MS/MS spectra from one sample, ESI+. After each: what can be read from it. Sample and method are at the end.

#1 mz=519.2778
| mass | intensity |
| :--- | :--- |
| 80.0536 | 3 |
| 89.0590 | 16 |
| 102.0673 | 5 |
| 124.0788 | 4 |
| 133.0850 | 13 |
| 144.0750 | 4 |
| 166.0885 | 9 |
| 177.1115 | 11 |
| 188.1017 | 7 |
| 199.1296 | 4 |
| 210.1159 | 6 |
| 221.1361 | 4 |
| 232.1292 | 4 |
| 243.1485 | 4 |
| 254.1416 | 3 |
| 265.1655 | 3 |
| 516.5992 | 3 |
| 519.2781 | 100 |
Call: Tentative composition C25H43O11+. This scan alone may not settle the call. Observed at 3.8 min.

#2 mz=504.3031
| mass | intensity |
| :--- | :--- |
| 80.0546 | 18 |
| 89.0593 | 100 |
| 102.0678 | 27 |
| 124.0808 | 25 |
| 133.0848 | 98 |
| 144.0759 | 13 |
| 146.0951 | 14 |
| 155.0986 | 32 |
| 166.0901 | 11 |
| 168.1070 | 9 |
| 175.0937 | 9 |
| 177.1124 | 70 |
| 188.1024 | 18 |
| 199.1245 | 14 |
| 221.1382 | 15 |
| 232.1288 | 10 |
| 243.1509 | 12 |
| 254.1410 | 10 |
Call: Tentative composition C21H46NO12+. This scan alone may not settle the call. (p = 0.80). Observed at 3.8 min.
Annotated peaks: 89.0593 = C4H9O2+

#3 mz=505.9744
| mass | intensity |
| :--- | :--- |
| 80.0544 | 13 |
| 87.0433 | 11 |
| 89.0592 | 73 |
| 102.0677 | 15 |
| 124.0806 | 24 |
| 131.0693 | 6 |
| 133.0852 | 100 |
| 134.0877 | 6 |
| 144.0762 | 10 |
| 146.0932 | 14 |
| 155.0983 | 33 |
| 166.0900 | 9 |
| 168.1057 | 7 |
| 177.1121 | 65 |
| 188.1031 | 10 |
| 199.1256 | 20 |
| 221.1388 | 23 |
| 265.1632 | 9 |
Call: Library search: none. No confident formula. By mass alone: 144.0762 C5H10N3O2+, 89.0592 C4H9O2+, 87.0433 C4H7O2+. Observed at 3.9 min.

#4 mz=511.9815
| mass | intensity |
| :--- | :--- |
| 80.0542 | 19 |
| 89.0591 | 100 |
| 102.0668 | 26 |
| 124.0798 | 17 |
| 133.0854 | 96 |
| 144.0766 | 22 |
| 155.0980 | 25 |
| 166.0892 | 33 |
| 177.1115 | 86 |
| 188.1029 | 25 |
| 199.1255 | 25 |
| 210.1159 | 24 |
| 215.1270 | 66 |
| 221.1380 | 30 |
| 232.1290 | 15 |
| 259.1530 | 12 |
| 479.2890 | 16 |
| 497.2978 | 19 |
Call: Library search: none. No confident formula. By mass alone: 89.0591 C4H9O2+. Observed at 3.9 min.

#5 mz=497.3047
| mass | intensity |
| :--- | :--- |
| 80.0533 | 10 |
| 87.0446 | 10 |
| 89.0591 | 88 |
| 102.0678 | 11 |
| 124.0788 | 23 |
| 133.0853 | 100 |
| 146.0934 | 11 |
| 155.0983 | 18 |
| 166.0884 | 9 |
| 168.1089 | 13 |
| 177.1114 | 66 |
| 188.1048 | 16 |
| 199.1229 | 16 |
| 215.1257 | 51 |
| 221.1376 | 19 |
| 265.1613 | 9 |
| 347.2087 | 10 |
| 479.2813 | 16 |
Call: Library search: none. No confident formula. By mass alone: 89.0591 C4H9O2+, 87.0446 C4H7O2+. Observed at 3.9 min.

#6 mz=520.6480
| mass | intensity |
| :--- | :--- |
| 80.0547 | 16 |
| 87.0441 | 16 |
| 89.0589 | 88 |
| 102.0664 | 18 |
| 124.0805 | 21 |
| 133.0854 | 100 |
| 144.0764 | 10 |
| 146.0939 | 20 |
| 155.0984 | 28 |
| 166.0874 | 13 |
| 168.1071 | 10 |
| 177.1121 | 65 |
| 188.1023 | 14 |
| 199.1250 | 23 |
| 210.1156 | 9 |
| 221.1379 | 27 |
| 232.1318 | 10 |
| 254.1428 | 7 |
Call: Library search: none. No confident formula. By mass alone: 89.0589 C4H9O2+, 87.0441 C4H7O2+. Observed at 3.9 min.

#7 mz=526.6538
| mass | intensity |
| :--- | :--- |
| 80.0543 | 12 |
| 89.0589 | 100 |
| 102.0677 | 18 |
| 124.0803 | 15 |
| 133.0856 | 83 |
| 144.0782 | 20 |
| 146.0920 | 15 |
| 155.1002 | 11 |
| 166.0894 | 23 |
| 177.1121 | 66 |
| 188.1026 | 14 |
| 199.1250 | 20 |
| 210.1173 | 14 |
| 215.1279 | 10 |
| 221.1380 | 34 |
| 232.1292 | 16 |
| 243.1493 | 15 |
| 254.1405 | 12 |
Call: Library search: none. No confident formula. By mass alone: 89.0589 C4H9O2+. Observed at 3.9 min.

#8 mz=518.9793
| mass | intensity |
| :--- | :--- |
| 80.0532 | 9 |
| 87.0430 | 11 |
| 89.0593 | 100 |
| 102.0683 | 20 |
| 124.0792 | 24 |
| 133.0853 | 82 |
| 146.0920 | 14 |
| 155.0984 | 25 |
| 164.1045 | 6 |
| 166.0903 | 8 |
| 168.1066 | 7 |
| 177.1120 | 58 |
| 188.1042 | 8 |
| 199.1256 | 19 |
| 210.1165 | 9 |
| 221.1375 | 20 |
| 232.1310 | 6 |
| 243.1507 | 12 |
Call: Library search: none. No confident formula. By mass alone: 89.0593 C4H9O2+, 87.0430 C4H7O2+. Observed at 3.9 min.

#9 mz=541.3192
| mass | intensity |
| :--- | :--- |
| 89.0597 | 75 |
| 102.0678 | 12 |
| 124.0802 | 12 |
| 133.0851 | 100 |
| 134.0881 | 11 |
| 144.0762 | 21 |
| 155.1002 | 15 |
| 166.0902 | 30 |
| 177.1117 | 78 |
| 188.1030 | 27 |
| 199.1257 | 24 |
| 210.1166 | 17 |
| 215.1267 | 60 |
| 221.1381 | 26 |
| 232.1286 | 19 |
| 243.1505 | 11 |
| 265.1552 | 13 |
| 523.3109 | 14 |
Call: Tentative composition C25H49O12+. (p = 0.71). Observed at 3.9 min.
Annotated peaks: 523.3109 = C25H47O11+ | 215.1267 = C11H19O4+ | 89.0597 = C4H9O2+
Chance of each structure for C25H48O12 [M+H]+: O=C(O)CCCCCCCC(=O)OCCOCCOCCOCCOCCOCCOCCOCCO (in silico), p=17% | other, p=83%

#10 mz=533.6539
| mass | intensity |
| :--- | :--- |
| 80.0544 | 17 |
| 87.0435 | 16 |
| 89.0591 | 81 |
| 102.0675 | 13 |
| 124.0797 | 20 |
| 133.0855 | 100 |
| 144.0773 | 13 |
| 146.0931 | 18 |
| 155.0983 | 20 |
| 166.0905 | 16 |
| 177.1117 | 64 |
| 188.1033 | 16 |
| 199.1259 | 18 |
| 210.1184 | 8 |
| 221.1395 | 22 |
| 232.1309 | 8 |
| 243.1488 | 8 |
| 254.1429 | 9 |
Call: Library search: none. No confident formula. By mass alone: 89.0591 C4H9O2+, 87.0435 C4H7O2+. Observed at 3.9 min.

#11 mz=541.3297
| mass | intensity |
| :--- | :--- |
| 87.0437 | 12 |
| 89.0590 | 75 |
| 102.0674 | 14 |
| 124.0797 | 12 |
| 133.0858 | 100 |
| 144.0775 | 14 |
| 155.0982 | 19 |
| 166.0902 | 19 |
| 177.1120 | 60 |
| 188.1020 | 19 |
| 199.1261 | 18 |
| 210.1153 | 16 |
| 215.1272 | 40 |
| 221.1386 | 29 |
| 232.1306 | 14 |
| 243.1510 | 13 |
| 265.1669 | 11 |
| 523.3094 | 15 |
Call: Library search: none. No confident formula. By mass alone: 89.0590 C4H9O2+, 87.0437 C4H7O2+. Observed at 3.9 min.

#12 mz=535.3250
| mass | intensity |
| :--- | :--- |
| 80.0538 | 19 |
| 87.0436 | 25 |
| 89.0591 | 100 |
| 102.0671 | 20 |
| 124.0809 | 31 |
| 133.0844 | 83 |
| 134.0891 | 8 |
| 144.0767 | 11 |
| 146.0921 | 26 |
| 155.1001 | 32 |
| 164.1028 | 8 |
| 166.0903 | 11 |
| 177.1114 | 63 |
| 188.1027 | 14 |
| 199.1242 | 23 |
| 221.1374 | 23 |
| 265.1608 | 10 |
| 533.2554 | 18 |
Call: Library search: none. No confident formula. By mass alone: 89.0591 C4H9O2+, 87.0436 C4H7O2+. Observed at 3.9 min.

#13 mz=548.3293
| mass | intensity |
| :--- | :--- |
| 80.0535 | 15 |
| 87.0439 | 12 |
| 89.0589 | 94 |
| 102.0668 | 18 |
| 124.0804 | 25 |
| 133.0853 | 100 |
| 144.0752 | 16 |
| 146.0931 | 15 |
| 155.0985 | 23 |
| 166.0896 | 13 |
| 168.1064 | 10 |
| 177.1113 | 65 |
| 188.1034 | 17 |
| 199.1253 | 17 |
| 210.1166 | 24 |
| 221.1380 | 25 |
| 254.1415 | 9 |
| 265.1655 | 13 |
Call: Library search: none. No confident formula. By mass alone: 89.0589 C4H9O2+, 87.0439 C4H7O2+. Observed at 3.9 min.

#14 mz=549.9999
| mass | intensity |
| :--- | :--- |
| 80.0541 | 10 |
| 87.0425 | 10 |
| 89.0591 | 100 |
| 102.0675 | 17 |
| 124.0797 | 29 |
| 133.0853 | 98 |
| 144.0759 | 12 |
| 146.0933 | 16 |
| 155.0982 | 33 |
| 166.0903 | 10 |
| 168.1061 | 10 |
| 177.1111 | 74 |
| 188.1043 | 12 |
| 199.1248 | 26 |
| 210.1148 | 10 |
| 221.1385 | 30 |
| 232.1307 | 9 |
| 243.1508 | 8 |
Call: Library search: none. No confident formula. By mass alone: 144.0759 C5H10N3O2+, 89.0591 C4H9O2+. Observed at 3.9 min.

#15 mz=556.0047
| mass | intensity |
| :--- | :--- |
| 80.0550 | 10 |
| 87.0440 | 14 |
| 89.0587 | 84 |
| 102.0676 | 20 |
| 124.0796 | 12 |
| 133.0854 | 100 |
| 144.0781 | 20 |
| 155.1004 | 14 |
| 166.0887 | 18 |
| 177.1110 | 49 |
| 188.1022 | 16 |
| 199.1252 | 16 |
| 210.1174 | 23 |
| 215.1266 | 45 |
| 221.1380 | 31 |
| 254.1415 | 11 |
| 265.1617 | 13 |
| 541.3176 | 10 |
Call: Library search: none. No confident formula. By mass alone: 89.0587 C4H9O2+, 87.0440 C4H7O2+. Observed at 3.9 min.

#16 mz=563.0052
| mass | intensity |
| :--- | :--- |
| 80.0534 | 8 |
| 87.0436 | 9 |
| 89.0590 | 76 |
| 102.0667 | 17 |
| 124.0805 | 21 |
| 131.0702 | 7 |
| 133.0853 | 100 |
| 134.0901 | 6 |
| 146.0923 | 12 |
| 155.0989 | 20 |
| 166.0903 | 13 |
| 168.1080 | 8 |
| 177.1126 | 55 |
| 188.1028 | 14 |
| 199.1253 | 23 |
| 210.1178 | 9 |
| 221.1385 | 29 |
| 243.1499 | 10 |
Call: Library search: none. No confident formula. By mass alone: 89.0590 C4H9O2+, 87.0436 C4H7O2+. Observed at 3.9 min.

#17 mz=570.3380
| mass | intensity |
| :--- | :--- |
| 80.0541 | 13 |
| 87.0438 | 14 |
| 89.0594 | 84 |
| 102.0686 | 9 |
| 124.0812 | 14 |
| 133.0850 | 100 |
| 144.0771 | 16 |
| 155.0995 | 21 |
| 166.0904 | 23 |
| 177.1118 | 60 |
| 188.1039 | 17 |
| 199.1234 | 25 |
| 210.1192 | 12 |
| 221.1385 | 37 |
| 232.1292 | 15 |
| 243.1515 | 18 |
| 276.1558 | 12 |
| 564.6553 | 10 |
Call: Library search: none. No confident formula. By mass alone: 89.0594 C4H9O2+, 87.0438 C4H7O2+. Observed at 3.9 min.

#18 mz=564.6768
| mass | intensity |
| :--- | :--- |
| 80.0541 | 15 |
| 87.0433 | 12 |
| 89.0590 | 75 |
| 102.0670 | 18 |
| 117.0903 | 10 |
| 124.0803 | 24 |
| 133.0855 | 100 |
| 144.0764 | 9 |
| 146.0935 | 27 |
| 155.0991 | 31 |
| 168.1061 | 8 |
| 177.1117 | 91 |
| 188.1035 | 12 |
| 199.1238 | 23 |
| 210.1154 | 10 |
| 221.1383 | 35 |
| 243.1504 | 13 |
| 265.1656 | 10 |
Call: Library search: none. No confident formula. By mass alone: 89.0590 C4H9O2+, 87.0433 C4H7O2+. Observed at 3.9 min.

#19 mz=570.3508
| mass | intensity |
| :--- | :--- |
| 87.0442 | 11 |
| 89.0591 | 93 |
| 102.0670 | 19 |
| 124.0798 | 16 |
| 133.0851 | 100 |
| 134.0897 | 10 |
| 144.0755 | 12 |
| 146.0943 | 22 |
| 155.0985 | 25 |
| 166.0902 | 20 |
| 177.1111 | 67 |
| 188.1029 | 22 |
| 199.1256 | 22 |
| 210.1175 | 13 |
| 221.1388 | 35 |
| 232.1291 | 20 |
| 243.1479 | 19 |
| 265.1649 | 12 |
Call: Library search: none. No confident formula. By mass alone: 144.0755 C5H10N3O2+, 89.0591 C4H9O2+, 87.0442 C4H7O2+. Observed at 3.9 min.

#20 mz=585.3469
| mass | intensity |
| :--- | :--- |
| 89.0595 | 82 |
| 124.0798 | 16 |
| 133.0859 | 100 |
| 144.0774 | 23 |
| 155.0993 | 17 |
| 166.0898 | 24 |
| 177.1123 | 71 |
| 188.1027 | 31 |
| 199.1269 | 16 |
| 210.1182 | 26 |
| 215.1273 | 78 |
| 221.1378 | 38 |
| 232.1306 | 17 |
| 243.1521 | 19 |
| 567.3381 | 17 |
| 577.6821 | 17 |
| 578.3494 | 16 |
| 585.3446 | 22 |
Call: Ion C27H53O13+, likely [M+H]+ of C27H52O13; structure open. (p = 0.77). Observed at 3.9 min.
Annotated peaks: 585.3446 = precursor | 567.3381 = C27H51O12+ | 215.1273 = C11H19O4+ | 89.0595 = C4H9O2+
Chance of each structure for C27H52O13 [M+H]+: O=C(O)CCCCCCCC(=O)OCCOCCOCCOCCOCCOCCOCCOCCOCCO (in silico), p=10% | C#CCOCCOCCOCCOCCOCCOCCOCCOCCOCCOCCOCCOCCO, p=6% | other, p=84%

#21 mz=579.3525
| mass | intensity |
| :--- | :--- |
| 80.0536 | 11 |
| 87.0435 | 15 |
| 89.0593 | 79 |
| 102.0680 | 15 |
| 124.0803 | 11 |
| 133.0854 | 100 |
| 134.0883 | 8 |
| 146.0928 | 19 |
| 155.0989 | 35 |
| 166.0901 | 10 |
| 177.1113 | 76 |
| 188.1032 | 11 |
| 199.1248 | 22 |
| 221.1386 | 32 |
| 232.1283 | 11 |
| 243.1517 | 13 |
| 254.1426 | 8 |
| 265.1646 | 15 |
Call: Tentative composition C32H51O9+. This scan alone may not settle the call. (p = 0.87). Observed at 4.0 min.
Annotated peaks: 265.1646 = C12H25O6+ | 87.0435 = C4H7O2+

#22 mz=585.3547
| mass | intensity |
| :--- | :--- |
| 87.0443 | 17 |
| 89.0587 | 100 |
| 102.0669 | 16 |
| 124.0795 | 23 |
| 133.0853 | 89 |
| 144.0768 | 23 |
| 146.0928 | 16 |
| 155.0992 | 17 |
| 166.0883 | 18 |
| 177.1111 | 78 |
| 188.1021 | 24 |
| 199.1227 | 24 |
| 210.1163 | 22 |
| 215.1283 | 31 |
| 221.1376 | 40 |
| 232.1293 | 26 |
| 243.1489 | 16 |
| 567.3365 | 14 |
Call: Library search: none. No confident formula. By mass alone: 89.0587 C4H9O2+, 87.0443 C4H7O2+. Observed at 4.0 min.

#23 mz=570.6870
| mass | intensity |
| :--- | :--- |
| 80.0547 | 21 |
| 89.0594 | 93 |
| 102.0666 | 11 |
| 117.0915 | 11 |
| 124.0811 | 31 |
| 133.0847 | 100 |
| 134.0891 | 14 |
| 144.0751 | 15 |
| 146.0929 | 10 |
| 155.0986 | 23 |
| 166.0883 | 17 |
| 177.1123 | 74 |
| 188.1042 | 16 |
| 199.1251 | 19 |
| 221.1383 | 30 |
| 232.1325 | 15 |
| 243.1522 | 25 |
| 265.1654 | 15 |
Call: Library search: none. No confident formula. By mass alone: 117.0915 C6H13O2+, 89.0594 C4H9O2+. Observed at 4.0 min.

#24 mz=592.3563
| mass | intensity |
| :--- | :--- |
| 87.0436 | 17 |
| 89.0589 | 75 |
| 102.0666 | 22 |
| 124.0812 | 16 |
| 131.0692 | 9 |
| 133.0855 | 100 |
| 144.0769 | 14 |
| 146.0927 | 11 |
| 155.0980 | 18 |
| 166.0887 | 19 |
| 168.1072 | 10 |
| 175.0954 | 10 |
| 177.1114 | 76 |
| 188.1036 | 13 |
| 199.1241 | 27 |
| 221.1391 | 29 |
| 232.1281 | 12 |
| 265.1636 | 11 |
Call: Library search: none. No confident formula. By mass alone: 89.0589 C4H9O2+, 87.0436 C4H7O2+. Observed at 4.0 min.

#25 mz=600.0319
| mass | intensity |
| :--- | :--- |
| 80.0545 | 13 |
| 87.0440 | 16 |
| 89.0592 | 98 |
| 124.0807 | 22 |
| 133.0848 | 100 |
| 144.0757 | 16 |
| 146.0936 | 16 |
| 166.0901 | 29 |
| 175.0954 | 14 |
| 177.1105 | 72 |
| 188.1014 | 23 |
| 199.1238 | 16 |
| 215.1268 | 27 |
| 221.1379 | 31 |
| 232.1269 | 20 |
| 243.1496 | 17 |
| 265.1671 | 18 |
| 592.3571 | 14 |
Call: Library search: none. No confident formula. By mass alone: 144.0757 C5H10N3O2+, 89.0592 C4H9O2+, 87.0440 C4H7O2+. Observed at 4.0 min.

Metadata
Species: Homo sapiens
Instrument: maXis impact HD
Run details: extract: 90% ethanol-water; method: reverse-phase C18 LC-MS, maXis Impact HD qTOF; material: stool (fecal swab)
Project: American Gut Phase 1 - Metabolomics
Repository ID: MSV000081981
